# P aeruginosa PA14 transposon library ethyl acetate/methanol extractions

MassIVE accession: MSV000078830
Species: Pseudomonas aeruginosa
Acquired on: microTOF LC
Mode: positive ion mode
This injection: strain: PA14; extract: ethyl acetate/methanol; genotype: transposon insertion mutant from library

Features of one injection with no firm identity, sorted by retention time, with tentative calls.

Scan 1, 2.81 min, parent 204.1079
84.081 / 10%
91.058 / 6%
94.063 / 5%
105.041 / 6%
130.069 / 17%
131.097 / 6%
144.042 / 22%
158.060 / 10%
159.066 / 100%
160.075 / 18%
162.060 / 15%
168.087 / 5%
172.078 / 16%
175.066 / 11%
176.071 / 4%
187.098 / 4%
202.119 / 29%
Reads as calcium adduct ion (CaC11H18N+). This scan alone may not settle the call.

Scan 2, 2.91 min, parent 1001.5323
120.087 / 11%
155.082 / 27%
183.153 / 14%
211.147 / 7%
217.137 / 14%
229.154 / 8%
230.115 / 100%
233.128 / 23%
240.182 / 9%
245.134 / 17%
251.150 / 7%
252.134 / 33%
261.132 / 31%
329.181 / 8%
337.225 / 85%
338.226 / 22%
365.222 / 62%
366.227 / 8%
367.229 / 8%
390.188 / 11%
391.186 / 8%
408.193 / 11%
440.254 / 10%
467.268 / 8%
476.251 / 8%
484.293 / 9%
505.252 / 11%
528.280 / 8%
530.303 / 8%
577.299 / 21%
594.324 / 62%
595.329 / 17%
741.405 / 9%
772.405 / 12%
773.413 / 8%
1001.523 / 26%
Ion formula probably C47H73N10O14+. The call may need more than this one scan.
Candidates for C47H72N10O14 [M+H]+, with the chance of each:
- CC(C)CC(NC(=O)C(NC(=O)C1CCCN1C(=O)C(CCC(=O)O)NC(=O)C(CCC(N)=O)NC(=O)C(N)Cc1ccc(O)cc1)C(C)C)C(=O)NCC(=O)N1CCCC1C(=O)NC(C(=O)O)C(C)C, p=0.23
- none of these, p=0.77

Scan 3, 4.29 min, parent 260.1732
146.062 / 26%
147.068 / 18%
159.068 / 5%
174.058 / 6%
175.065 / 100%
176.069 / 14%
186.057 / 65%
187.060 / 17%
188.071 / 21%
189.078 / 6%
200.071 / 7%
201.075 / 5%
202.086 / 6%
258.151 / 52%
Reads as calcium adduct ion (CaC15H26N+). This scan alone may not settle the call.

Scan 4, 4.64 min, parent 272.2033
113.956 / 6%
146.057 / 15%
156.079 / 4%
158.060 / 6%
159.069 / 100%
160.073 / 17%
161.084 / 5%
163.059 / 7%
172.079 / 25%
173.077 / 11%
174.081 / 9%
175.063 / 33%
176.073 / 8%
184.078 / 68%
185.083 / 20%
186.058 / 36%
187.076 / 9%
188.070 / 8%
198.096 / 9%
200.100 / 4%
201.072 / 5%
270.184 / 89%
C18H26NO+; most likely C18H25NO as [M+H]+. No structure assigned.

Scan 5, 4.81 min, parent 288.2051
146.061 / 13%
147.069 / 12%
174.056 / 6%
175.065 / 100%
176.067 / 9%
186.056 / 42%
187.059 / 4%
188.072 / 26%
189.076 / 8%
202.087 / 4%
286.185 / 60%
Reads as calcium adduct ion (CaC17H30N+).

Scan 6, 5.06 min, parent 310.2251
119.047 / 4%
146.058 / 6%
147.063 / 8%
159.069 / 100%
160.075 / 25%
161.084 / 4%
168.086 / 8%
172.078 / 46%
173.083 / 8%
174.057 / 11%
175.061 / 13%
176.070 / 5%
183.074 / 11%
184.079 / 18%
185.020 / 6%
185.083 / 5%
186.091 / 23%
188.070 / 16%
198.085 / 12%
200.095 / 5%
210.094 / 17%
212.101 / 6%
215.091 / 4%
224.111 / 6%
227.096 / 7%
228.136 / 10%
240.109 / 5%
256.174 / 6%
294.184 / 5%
Reads as calcium adduct ion (CaC16H34N2O+).

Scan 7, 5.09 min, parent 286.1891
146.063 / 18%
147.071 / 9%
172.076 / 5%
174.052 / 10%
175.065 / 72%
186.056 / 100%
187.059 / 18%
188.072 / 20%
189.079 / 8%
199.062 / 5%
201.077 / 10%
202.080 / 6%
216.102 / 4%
Reads as calcium adduct ion (CaC15H29NNa+).

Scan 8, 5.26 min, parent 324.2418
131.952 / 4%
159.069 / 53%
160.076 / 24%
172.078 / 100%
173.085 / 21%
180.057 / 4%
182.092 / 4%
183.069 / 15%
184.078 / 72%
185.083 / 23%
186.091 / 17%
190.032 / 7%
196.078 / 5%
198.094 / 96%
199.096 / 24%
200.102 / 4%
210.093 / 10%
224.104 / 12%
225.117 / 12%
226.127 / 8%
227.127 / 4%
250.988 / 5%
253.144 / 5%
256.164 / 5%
Reads as calcium adduct ion (CaC17H36N2O+).

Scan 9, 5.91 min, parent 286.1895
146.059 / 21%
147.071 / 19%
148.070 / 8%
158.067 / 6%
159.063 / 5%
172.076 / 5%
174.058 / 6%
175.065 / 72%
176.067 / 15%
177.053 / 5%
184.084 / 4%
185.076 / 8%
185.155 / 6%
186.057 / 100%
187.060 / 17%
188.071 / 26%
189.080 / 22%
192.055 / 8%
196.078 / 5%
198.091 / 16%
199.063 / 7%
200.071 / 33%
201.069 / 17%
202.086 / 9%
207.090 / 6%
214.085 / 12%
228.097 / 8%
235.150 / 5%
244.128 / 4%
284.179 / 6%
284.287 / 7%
Reads as calcium adduct ion (CaC17H28N+). This scan alone may not settle the call.

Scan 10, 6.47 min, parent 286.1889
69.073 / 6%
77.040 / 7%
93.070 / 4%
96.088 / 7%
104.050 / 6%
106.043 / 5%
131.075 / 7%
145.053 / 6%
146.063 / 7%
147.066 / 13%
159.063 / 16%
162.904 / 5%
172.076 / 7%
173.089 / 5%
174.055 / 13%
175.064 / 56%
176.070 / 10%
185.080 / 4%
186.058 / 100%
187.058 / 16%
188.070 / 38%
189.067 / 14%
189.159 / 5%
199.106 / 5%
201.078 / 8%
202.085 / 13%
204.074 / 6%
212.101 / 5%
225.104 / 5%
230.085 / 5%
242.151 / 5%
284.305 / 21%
Reads as calcium adduct ion (CaC17H28N+). This scan alone may not settle the call.

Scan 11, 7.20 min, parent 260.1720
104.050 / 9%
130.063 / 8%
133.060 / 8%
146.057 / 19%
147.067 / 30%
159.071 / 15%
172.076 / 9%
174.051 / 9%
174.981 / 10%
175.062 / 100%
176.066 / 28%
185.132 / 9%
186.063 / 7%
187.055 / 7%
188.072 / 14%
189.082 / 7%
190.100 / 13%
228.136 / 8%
Reads as calcium adduct ion (CaC15H26N+). This scan alone may not settle the call.

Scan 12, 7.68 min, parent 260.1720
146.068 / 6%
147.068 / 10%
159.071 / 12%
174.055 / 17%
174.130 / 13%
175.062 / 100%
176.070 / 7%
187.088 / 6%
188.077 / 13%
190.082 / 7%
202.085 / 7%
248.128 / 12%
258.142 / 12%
Reads as calcium adduct ion (CaC15H26N+). This scan alone may not settle the call.

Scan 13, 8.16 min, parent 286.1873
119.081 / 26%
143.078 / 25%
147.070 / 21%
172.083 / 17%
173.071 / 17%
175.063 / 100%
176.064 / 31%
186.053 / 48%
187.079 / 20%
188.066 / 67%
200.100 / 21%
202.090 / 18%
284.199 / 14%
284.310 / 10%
Reads as calcium adduct ion (CaC17H28N+). This scan alone may not settle the call.
